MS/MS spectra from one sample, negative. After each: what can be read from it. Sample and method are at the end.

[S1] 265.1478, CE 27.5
TOP [above 60% of base peak] | 96.9601 [HO4S-]; 265.1478 [C12H25O4S- precursor]
LOW [below 5%] | 79.9572
Likely Dodecyl sulfate, CCCCCCCCCCCCOS(=O)(=O)O or a close isomer (C12H26O4S, [M-H]-). Class: Organic sulfuric acids and derivatives.
Candidates for C12H26O4S [M-H]-, with the chance of each: 0.80 Dodecyl sulfate, CCCCCCCCCCCCOS(=O)(=O)O | 0.20 something else

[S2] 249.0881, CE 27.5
TOP [above 60% of base peak] | 144.0456 [C9H6NO-]; 190.0510 [C10H8NO3- from *C(CC(=O)c1ccccc1N)C(=O)O]
HIGH [25-60%] | 146.0613 [C9H8NO-]
MID [5-25%] | 128.0508 [C9H6N-]; 118.0664 [C8H8N-]; 131.0379 [C8H5NO-•]; 172.0403 [C10H6NO2-]; 58.0298 [C2H4NO-]
LOW [below 5%] | 92.0506 [C6H6N- from *c1ccccc1N]; 145.0490; 161.0248; 116.0510; 101.0246; 117.0348; 191.0544; 71.0139; 59.0137
[M-H]- of C12H14N2O4, probably 2-acetamido-4-(2-aminophenyl)-4-oxobutanoic acid, CC(=O)NC(CC(=O)c1ccccc1N)C(=O)O. Class: Organooxygen compounds.
Candidates for C12H14N2O4 [M-H]-, with the chance of each: 0.83 2-acetamido-4-(2-aminophenyl)-4-oxobutanoic acid, CC(=O)NC(CC(=O)c1ccccc1N)C(=O)O | 0.17 something else

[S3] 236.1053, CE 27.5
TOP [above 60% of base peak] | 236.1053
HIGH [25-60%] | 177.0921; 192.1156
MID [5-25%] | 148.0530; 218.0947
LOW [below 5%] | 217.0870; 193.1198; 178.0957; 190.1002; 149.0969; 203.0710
Mass differences fit H2O to 218.0947, CO2 to 192.1156.

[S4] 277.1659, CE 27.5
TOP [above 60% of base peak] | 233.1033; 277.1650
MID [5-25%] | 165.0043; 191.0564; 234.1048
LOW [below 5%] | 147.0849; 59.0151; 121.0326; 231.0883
Formula candidates: C13H25O6- (score 0.38, explains 37%).

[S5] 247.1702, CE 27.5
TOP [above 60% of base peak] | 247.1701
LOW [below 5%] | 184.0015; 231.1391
Best ion formula, uncertain: C16H23O2-.

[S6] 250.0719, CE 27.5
TOP [above 60% of base peak] | 164.0715 [C9H10NO2- from *NC(Cc1ccccc1)C(=O)O]; 206.0821 [C11H12NO3-]
HIGH [25-60%] | 147.0453 [C9H7O2- from *C(Cc1ccccc1)C(=O)O]; 58.0297 [C2H4NO-]
MID [5-25%] | 72.0090 [C2H2NO2-]; 91.0554 [C7H7- from *Cc1ccccc1]; 70.0299 [C3H4NO-]
LOW [below 5%] | 99.8567; 130.0053; 135.0601; 154.9566
[M-H]- of C12H13NO5, probably n-carboxyacetyl-d-phenylalanine, O=C(O)CC(=O)NC(Cc1ccccc1)C(=O)O. Class: Carboxylic acids and derivatives.
Candidates for C12H13NO5 [M-H]-, with the chance of each: 0.71 n-carboxyacetyl-d-phenylalanine, O=C(O)CC(=O)NC(Cc1ccccc1)C(=O)O | 0.29 something else

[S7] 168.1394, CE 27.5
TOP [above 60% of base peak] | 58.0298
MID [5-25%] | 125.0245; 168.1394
Formula candidates: C10H18NO- (score 0.82, explains 71%). Top candidate: [M-H]- of C10H19NO. Small ions: 58.0298 C2H4NO-.

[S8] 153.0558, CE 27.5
TOP [above 60% of base peak] | 123.0452 [C7H7O2-]
HIGH [25-60%] | 109.0296 [C6H5O2-]; 108.0217 [C6H4O2-•]
MID [5-25%] | 153.0556 [C8H9O3- precursor]
LOW [below 5%] | 124.0485; 81.0345; 123.0092; 95.0138; 97.0294; 85.0294; 122.0373; 95.0504; 110.0330
Tentatively Hydroxytyrosol, OCCc1ccc(O)c(O)c1 (C8H10O3, [M-H]-). Class: Phenols.
Candidates for C8H10O3 [M-H]-, with the chance of each: 0.67 Hydroxytyrosol, OCCc1ccc(O)c(O)c1 | 0.06 5-hydroxy-2-oxabicyclo[3.3.1]non-7-en-6-one, O=C1C=CC2CC1(O)CCO2 | 0.04 4-hydroxy-4-(2-hydroxyethyl)cyclohexa-2,5-dien-1-one, O=C1C=CC(O)(CCO)C=C1 | 0.23 something else

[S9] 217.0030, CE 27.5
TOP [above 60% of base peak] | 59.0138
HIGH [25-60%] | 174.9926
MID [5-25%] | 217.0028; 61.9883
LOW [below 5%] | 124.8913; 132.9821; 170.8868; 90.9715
Mass differences fit C2H2O to 174.9926. Small ions: 59.0138 C2H3O2-.

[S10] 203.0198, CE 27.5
TOP [above 60% of base peak] | 97.0295 [C5H5O2-]; 203.0197 [C7H7O7- precursor]; 69.0346 [C4H5O-]; 71.0138 [C3H3O2-]
MID [5-25%] | 141.0193 [C6H5O4-]; 79.0189 [C5H3O-]; 87.0088 [C3H3O3-]; 115.0038 [C4H3O4-]; 85.0295 [C4H5O2-]; 72.9931 [C2HO3-]; 95.0139 [C5H3O2-]; 113.0245 [C5H5O3-]; 123.0089; 141.0562; 57.0343 [C3H5O-]; 129.0192 [C5H5O4-]
LOW [below 5%] | 75.0087 [C2H3O3-]; 185.0450; 111.0089; 99.0088; 83.0137; 59.0137
Tentatively Daucic acid, O=C(O)C1=CC(O)C(O)C(C(=O)O)O1 (C7H8O7, [M-H]-).
Candidates for C7H8O7 [M-H]-, with the chance of each: 0.62 Daucic acid, O=C(O)C1=CC(O)C(O)C(C(=O)O)O1 | 0.04 O=C(O)CC(O)C1OC(=O)C(O)=C1O | 0.34 something else

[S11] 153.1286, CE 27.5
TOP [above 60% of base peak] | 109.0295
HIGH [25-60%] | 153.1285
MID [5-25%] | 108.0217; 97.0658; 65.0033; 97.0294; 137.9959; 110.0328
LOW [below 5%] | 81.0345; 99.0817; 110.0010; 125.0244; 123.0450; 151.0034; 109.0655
C10H17O-; most likely C10H18O as [M-H]-. No structure assigned. Some main peaks are unassigned, so the spectrum may be mixed.

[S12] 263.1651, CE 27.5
TOP [above 60% of base peak] | 263.1649 [C16H23O3- precursor]
HIGH [25-60%] | 122.0374 [C7H6O2-•]
MID [5-25%] | 108.0217 [C6H4O2-•]
LOW [below 5%] | 136.0167 [C7H4O3-•]; 124.0167; 135.0453; 261.1494; 121.0296; 235.1703
Tentatively 10-(3,4-dihydroxyphenyl)decan-2-one, CC(=O)CCCCCCCCc1ccc(O)c(O)c1 (C16H24O3, [M-H]-).
Candidates for C16H24O3 [M-H]-, with the chance of each: 0.53 10-(3,4-dihydroxyphenyl)decan-2-one, CC(=O)CCCCCCCCc1ccc(O)c(O)c1 | 0.12 10-(2,3-dihydroxyphenyl)decanal, O=CCCCCCCCCCc1cccc(O)c1O | 0.07 10-(2,3-dihydroxyphenyl)decan-2-one, CC(=O)CCCCCCCCc1cccc(O)c1O | 0.04 10-(2,5-dihydroxyphenyl)decanal, O=CCCCCCCCCCc1cc(O)ccc1O | 0.24 something else

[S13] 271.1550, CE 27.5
TOP [above 60% of base peak] | 271.1548 [C14H23O5- precursor]
HIGH [25-60%] | 111.0816 [C7H11O-]; 155.0714 [C8H11O3-]
MID [5-25%] | 59.0138 [C2H3O2-]; 139.0764 [C8H11O2-]; 97.0658 [C6H9O-]; 135.0816 [C9H11O-]; 141.0559 [C7H9O3-]; 58.0060; 113.0608 [C6H9O2-]; 149.0244 [C8H5O3-]; 173.1336 [C13H17-]; 253.1444 [C14H21O4-]; 109.0660 [C7H9O-]; 137.0607 [C8H9O2-]; 121.0658 [C8H9O-]; 73.0293 [C3H5O2-]; 83.0502 [C5H7O-]; 127.0763 [C7H11O2-]
LOW [below 5%] | 191.1439 [C13H19O-]; 143.0710 [C7H11O3-]; 125.0242 [C6H5O3-]
A weak lead: FA 14:2;O3, C14H24O5, [M-H]-.

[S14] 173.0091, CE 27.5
TOP [above 60% of base peak] | 93.0346; 71.0138 [C3H3O2-]; 112.9881 [C4HO4-]
HIGH [25-60%] | 73.0295 [C3H5O2-]; 142.9986 [C5H3O5-]; 99.0088 [C4H3O3-]; 111.0452
MID [5-25%] | 137.0245; 83.0503; 124.9882; 99.0452; 85.0294 [C4H5O2-]; 59.0138 [C2H3O2-]; 111.0089 [C5H3O3-]; 83.0139 [C4H3O2-]; 87.0088 [C3H3O3-]; 155.0347; 55.0187 [C3H3O-]; 81.0346; 129.0194 [C5H5O4-]; 115.0040 [C4H3O4-]
LOW [below 5%] | 72.9930 [C2HO3-]
The ion is C6H5O6-.

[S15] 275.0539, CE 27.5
TOP [above 60% of base peak] | 89.0245 [C3H5O3-]; 149.0457 [C5H9O5-]; 59.0138 [C2H3O2-]
HIGH [25-60%] | 71.0139 [C3H3O2-]; 101.0244 [C4H5O3-]; 275.0542 [C8H16ClO8- precursor]; 126.9036
MID [5-25%] | 119.0348 [C4H7O4-]; 239.0768 [C8H15O8-]; 70.0214; 132.8864; 131.0349 [C5H7O4-]; 113.0245 [C5H5O3-]; 179.0562 [C6H11O6-]; 130.8896; 72.9933 [C2HO3-]; 238.9637; 108.9374
LOW [below 5%] | 117.0312
Best ion formula, uncertain: C8H16ClO8-.
Candidates for C8H16O8 [M+Cl]-, with the chance of each: 0.30 OCC(O)C(O)C1OC(O)(CO)C(O)C1O | 0.04 OCC(O)C1OC(O)C(O)(CO)C(O)C1O | 0.03 glycero-galacto-Octulose, OCC(O)C1OC(O)(CO)C(O)C(O)C1O | 0.63 something else

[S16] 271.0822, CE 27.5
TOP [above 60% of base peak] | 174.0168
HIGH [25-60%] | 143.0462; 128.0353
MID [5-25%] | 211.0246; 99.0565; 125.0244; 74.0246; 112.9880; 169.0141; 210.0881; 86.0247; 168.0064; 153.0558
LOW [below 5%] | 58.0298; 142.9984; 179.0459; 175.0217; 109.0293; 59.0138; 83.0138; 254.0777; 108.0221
Small ions: 153.0558 C8H9O3-, 143.0462 C5H7N2O3-, 128.0353 C5H6NO3-, 125.0244 C6H5O3-, 99.0565 C4H7N2O-, 86.0247 C3H4NO2-, 74.0246 C2H4NO2-.

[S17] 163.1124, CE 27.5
TOP [above 60% of base peak] | 163.1130 [C11H15O- precursor]
HIGH [25-60%] | 119.0504 [C8H7O-]
LOW [below 5%] | 116.9209; 120.0538; 147.0813; 101.0245; 59.0137; 73.0942; 149.8161
C11H15O-; most likely C11H16O as [M-H]-. No structure assigned.
Candidates for C11H16O [M-H]-, with the chance of each: 0.15 2-(1-Methylbutyl)phenol, CCCC(C)c1ccccc1O | 0.85 something else

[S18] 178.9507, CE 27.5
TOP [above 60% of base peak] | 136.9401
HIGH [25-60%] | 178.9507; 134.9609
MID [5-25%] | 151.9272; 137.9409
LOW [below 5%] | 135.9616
Reads as inorganic or metal-containing ion.

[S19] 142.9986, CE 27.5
TOP [above 60% of base peak] | 142.9986 [C5H3O5- precursor]; 82.0298; 124.9881
HIGH [25-60%] | 71.0138 [C3H3O2-]; 112.9882 [C4HO4-]; 96.9933 [C4HO3-]
MID [5-25%] | 53.0031 [C3HO-]; 87.0089 [C3H3O3-]; 74.0246; 140.9830; 59.0136 [C2H3O2-]; 68.9980 [C3HO2-]; 80.9982 [C4HO2-]; 115.0035 [C4H3O4-]
LOW [below 5%] | 99.0450; 72.9929; 74.0287; 58.9350; 105.0492; 65.9739; 85.0954; 132.1662
The ion is C5H3O5-.

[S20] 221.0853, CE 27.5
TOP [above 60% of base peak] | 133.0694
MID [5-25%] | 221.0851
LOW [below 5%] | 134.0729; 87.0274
Formula candidates: C9H17O4S- (score 0.88, explains 89%).

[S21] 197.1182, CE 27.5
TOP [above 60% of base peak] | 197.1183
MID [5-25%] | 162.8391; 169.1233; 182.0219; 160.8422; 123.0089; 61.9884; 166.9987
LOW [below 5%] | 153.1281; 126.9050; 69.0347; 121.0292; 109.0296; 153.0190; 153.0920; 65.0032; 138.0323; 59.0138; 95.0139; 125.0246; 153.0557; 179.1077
The ion is C11H17O3-.

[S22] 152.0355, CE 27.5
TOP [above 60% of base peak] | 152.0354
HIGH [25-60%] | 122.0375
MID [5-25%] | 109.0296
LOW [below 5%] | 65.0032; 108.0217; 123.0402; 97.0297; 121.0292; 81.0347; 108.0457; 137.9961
The ion is C7H6NO3-.

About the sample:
Species named by the depositors: Toxicodendron succedaneum
Instrument: Q Exactive
Data set: Reference metabolome of Toxicodendron succedaneum, several tissues, redundant spectra removed
